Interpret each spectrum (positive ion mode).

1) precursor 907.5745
* mz: 86.095; y: 8
* mz: 131.001; y: 9
* mz: 142.027; y: 8
* mz: 162.053; y: 8
* mz: 172.038; y: 8; annotation: C10H6NO2+
* mz: 176.030; y: 8; annotation: C2H11NO6P+
* mz: 238.017; y: 10
* mz: 289.154; y: 9
* mz: 313.274; y: 34
* mz: 344.148; y: 8
* mz: 368.735; y: 8
* mz: 393.243; y: 15
* mz: 421.346; y: 7
* mz: 436.282; y: 25
* mz: 437.340; y: 7
* mz: 452.282; y: 7
* mz: 454.293; y: 100
* mz: 455.293; y: 31
* mz: 456.306; y: 8
* mz: 476.279; y: 10
* mz: 518.314; y: 10
* mz: 644.056; y: 7
Annotation: Tentative composition C42H89N2O14P2+. A better scan would help confirm this. Elutes at 403 s.

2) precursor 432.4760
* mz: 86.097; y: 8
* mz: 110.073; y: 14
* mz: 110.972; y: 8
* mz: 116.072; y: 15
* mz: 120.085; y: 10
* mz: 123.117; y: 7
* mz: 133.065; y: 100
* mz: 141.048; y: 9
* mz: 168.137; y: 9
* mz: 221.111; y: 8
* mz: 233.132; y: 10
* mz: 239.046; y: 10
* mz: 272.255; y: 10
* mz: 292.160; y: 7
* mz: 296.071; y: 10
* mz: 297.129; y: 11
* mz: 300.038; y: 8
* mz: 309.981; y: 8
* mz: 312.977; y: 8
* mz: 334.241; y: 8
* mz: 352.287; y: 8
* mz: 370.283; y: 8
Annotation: Fragments with one fitting formula: 123.117 C9H15+, 86.097 C5H12N+. Elutes at 347 s.

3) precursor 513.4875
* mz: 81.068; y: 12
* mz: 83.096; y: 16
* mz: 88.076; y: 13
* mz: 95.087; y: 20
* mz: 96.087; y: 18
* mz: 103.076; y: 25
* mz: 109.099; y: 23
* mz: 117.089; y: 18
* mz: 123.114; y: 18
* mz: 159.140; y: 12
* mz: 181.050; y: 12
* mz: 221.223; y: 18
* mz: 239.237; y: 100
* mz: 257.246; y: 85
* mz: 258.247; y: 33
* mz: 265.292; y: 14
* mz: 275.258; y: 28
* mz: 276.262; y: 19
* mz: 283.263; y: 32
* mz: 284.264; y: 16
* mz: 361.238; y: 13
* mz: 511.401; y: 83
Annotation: Tentative composition C32H65O4+. Some main peaks are unassigned, so the spectrum may be mixed. Elutes at 539 s.

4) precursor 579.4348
* mz: 63.985; y: 14
* mz: 132.098; y: 11
* mz: 206.121; y: 14
* mz: 228.887; y: 17
* mz: 251.151; y: 14
* mz: 254.905; y: 12
* mz: 271.254; y: 12
* mz: 279.212; y: 12; annotation: C21H27+
* mz: 286.137; y: 12
* mz: 301.212; y: 100
* mz: 301.255; y: 14
* mz: 302.207; y: 13; annotation: C17H29NNaO2+
* mz: 304.229; y: 11
* mz: 392.286; y: 11
* mz: 396.237; y: 11; annotation: C19H35NNaO6+
* mz: 411.320; y: 11
* mz: 437.341; y: 14
* mz: 507.322; y: 12
* mz: 511.409; y: 14
* mz: 540.474; y: 12
* mz: 557.245; y: 13
* mz: 576.398; y: 13
Annotation: Tentative composition C31H60N2NaO6+. This ion alone may not settle the call. Elutes at 539 s.

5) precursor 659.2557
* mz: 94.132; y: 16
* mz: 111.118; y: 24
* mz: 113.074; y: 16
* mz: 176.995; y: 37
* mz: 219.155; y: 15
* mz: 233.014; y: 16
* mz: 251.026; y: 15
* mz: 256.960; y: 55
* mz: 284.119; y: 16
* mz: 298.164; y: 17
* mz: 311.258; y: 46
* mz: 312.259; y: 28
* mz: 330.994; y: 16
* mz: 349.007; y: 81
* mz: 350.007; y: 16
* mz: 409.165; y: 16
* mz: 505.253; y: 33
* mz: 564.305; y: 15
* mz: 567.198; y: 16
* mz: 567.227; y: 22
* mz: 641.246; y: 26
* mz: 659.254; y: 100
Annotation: Neutral losses: H2O to 641.246. Elutes at 360 s.

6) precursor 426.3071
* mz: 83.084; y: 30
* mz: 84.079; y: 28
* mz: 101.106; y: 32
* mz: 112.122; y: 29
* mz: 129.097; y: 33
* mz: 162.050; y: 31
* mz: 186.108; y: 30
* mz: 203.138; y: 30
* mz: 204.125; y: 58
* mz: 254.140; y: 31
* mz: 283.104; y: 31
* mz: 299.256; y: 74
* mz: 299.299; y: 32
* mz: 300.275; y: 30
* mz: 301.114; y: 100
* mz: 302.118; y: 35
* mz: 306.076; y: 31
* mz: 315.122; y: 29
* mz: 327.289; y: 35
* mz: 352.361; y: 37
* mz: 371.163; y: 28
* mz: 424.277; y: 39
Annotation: Fragments with one fitting formula: 101.106 C5H13N2+, 84.079 C5H10N+, 83.084 C6H11+. Elutes at 524 s.

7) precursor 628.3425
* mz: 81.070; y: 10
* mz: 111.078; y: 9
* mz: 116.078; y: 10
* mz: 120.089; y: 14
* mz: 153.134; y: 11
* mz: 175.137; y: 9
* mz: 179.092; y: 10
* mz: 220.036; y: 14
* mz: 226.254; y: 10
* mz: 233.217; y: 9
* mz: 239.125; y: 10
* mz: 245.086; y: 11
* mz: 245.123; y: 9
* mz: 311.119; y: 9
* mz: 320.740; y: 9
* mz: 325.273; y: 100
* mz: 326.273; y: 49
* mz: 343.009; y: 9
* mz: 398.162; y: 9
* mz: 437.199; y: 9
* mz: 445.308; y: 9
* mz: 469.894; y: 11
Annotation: Fragments with one fitting formula: 81.070 C6H9+. Elutes at 379 s.

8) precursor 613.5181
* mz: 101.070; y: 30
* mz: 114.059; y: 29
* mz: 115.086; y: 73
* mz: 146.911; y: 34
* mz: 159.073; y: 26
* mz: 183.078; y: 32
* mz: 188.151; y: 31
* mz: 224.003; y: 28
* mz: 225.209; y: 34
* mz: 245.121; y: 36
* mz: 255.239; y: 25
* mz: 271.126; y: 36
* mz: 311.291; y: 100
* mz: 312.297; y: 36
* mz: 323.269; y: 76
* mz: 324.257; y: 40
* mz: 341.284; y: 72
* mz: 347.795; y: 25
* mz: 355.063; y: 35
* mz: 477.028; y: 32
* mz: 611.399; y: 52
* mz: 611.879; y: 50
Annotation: Fragments with one fitting formula: 115.086 C5H11N2O+, 101.070 C4H9N2O+. Elutes at 573 s.

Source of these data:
Source given for the study: Homo sapiens
Instrument: maXis
Preparation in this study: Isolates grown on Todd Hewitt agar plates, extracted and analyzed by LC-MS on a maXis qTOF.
Study design: Clinical bacterial isolates from cystic fibrosis patients were grown on Todd Hewitt agar and profiled by LC-MS. Runs include isolates of several species plus blanks and mixed controls.
Medium: Todd Hewitt agar
Material: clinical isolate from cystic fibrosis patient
Dataset: CF Strains Todd Hewitt Agar
Tags: Cystic fibrosis, bacterial isolates
